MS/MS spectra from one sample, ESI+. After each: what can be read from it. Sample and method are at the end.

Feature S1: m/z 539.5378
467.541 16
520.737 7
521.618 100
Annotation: Likely inorganic or metal-containing ion. (p = 0.65). Elutes at 66.6 min.

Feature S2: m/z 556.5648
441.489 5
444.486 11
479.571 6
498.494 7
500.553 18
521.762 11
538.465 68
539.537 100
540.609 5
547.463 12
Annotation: Tentative composition C35H74NO3+. Elutes at 66.7 min.

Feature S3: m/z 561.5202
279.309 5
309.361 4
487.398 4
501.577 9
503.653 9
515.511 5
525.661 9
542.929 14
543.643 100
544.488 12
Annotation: Tentative composition C35H70NaO3+. This ion alone may not settle the call. Elutes at 66.7 min.

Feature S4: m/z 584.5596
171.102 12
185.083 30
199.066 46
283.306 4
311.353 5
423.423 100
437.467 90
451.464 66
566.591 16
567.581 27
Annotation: Tentative composition C36H74NO4+. Some main peaks are unassigned, so the spectrum may be mixed. Elutes at 66.7 min.

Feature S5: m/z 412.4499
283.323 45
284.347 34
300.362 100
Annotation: Tentative composition C27H58NO+. This scan alone may not settle the call. Elutes at 66.8 min.

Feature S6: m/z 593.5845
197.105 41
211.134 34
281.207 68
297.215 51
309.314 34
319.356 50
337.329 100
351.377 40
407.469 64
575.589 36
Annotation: Tentative composition C39H77O3+. This scan alone may not settle the call. Some main peaks are unassigned, so the spectrum may be mixed. Elutes at 66.8 min.

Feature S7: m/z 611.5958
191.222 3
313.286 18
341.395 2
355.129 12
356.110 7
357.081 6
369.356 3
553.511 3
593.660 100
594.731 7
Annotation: Composition C39H79O4+; not identified further. This scan alone may not settle the call. Some main peaks are unassigned, so the spectrum may be mixed. Elutes at 66.8 min.

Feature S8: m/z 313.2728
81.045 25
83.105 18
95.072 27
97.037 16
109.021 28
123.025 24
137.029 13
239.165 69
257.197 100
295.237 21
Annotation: Tentative composition C19H37O3+. This scan alone may not settle the call. Some main peaks are unassigned, so the spectrum may be mixed. Elutes at 66.8 min.

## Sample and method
Source: Homo sapiens
Acquired on: LTQ Orbitrap Velos
Preparation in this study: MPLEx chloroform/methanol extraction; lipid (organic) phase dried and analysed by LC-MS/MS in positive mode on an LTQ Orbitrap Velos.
Sample metadata: time: 18 hours; method: lipidomics, positive mode; treatment: mock infection; material: Calu-3 2B4 cells
Data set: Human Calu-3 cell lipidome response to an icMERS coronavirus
